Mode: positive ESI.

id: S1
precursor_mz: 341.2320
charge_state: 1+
- 81.070	16 = C6H9+
- 93.070	20 = C7H9+
- 95.085	15 = C7H11+
- 97.028	17 = C5H5O2+
- 111.044	11 = C6H7O2+
- 114.102	13
- 121.065	11 = C8H9O+
- 121.101	19 = C9H13+
- 131.085	19 = C10H11+
- 149.096	15 = C10H13O+
- 181.122	100 = C11H17O2+
- 282.279	24
- 305.211	13 = C19H29O3+
- 324.301	11
Call: C19H33O5+; most likely C19H32O5 as [M+H]+. No structure assigned. Estimated probability 0.79. RT 272 s.

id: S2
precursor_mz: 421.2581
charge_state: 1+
- 81.070	100 = C6H9+
- 93.070	29 = C7H9+
- 95.085	47 = C7H11+
- 105.070	23 = C8H9+
- 107.086	28 = C8H11+
- 109.101	31 = C8H13+
- 119.085	20 = C9H11+
- 121.101	21 = C9H13+
- 133.101	20 = C10H13+
- 135.117	19 = C10H15+
- 137.132	21 = C10H17+
- 145.065	40 = C10H9O+
- 145.101	26 = C11H13+
- 183.117	19 = C14H15+
Call: C24H37O6+; most likely C24H36O6 as [M+H]+. No structure assigned. Estimated probability 0.78. RT 285 s.

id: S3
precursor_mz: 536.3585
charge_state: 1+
- 86.097	5 = C5H12N+
- 104.107	100 = C5H14NO+
- 132.102	21 = C6H14NO2+
- 536.358	71 = C28H51NNaO7+ (precursor)
Call: Tentative composition C28H51NNaO7+. Another ion of the same compound would help confirm this. Estimated probability 0.52. RT 281 s.

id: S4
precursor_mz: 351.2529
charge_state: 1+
- 93.070	26 = C7H9+
- 95.086	25 = C7H11+
- 105.070	33 = C8H9+
- 119.085	34 = C9H11+
- 121.101	29 = C9H13+
- 133.101	32 = C10H13+
- 147.117	39 = C11H15+
- 159.117	25 = C12H15+
- 161.132	75 = C12H17+
- 171.117	27 = C13H15+
- 175.148	51 = C13H19+
- 241.195	68 = C18H25+
- 259.206	100 = C18H27O+
- 351.253	62 = C21H35O4+ (precursor)
Call: Probably MG 18:4, C21H34O4, as [M+H]+. Estimated probability 0.72. RT 273 s.

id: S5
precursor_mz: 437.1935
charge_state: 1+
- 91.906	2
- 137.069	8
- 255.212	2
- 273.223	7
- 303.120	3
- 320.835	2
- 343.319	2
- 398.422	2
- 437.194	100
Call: Tentative composition C24H30NaO6+. RT 281 s.

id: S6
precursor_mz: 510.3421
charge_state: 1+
- 86.097	4
- 104.107	100 = C5H14NO+
- 132.102	19 = C6H14NO2+
- 510.342	76 = C28H48NO7+ (precursor)
Call: [M+H]+ of C28H47NO7; probably LDGCC 18:4, CCC=CCC=CCC=CCC=CCCCCC(=O)OCC(O)COC(OCC[N+](C)(C)C)C(=O)[O-] or a near isomer. Likely class: Fatty Acyls. Estimated probability 0.78. RT 269 s.
Chance of each structure for C28H47NO7 [M+H]+: LDGCC 18:4, CCC=CCC=CCC=CCC=CCCCCC(=O)OCC(O)COC(OCC[N+](C)(C)C)C(=O)[O-] 78% | other 22%

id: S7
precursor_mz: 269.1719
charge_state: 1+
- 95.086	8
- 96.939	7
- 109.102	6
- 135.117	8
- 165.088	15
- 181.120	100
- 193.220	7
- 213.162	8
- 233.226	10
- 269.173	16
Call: Unknown. RT 262 s.

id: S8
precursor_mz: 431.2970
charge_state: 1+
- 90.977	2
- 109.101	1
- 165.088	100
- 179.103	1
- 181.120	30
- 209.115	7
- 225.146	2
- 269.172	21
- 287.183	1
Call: Formula candidates: C21H44NaO7+, score 0.13. RT 260 s.

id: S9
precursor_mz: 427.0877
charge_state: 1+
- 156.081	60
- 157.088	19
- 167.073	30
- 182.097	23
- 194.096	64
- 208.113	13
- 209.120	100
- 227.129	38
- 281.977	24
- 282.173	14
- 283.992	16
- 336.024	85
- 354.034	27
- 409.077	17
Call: Losses from the precursor: H2O to 409.077, C3H9NO2 to 336.024. Fragments with one fitting formula: 156.081 C11H10N+. Formula candidates: C15H21N2NaO9P+, score 0.11. RT 260 s.

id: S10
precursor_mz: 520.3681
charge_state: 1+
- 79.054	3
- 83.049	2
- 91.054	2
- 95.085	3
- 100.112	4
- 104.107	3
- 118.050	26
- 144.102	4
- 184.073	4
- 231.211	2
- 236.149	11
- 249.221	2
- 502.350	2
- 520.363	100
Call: Fragments with one fitting formula: 144.102 C7H14NO2+, 118.050 C4H8NO3+, 104.107 C5H14NO+, 100.112 C6H14N+, 95.085 C7H11+, 91.054 C7H7+, 83.049 C5H7O+, 79.054 C6H7+. Formula candidates: C27H54NO6S+, score 0.29. RT 288 s.

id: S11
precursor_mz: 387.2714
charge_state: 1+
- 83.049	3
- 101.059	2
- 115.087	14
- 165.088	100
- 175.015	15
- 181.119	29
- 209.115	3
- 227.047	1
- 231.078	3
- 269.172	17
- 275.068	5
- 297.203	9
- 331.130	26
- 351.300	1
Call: Formula candidates: C17H35N6O4+, score 0.57; C19H40NaO6+, score 0.26. The first would be C17H34N6O4 as [M+H]+. Under C17H35N6O4+: fragment formulas: 297.203 C13H25N6O2+, 269.172 C11H21N6O2+, 181.119 C7H13N6+, 165.088 C6H9N6+, 115.087 C5H11N2O+. RT 261 s.

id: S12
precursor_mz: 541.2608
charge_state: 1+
- 209.079	7 = C9H14NaO4+
- 218.242	4
- 223.094	19 = C10H16NaO4+
- 227.089	4 = C9H16NaO5+
- 237.110	11 = C11H18NaO4+
- 241.105	9 = C10H18NaO5+
- 309.129	5
- 323.146	29 = C15H24NaO6+
- 327.142	14 = C14H24NaO7+
- 337.163	13 = C16H26NaO6+
- 341.158	14
- 423.200	16
- 493.321	4
- 541.260	100 = C25H42NaO11+ (precursor)
Call: C25H42NaO11+; most likely C25H42O11 as [M+Na]+. No structure assigned. Estimated probability 0.87. RT 289 s.

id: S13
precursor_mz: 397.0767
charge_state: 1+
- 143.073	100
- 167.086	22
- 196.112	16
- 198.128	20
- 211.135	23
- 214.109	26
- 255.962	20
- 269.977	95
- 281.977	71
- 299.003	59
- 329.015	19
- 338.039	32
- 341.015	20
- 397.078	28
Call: Losses from the precursor: C4H8 to 341.015, C5H8 to 329.015. Formula candidates: C21H18ClN2O2S+, score 0.67. The first would be C21H17ClN2O2S as [M+H]+. Under C21H18ClN2O2S+: main product ions: 341.015 C17H10ClN2O2S+, 338.039 C19H13ClNOS+, 329.015 C16H10ClN2O2S+, 299.003 C15H8ClN2OS+, 196.112 C14H14N+. RT 291 s.

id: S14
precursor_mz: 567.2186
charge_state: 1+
- 81.070	7 = C6H9+
- 105.033	23 = C7H5O+
- 263.128	13 = C15H19O4+
- 335.864	7
- 492.689	7
- 567.218	100 = C29H36NaO10+ (precursor)
Call: Tentative composition C29H36NaO10+. A better scan would help confirm this. Estimated probability 0.80. RT 272 s.

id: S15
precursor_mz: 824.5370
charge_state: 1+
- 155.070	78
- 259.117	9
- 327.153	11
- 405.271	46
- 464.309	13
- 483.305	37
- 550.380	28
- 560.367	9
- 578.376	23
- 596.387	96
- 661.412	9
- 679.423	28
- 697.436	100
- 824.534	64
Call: Fragments with one fitting formula: 155.070 C8H11O3+. RT 291 s.

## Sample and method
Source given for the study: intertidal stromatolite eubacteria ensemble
Mass spectrometer: Q Exactive
Preparation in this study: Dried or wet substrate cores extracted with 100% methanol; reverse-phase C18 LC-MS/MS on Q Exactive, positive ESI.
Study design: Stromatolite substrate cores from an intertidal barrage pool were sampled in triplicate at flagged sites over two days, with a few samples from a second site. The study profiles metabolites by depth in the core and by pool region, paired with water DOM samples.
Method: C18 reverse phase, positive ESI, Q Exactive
Extract: methanol (100%)
Core depth: top
Material: stromatolite substrate core
Project: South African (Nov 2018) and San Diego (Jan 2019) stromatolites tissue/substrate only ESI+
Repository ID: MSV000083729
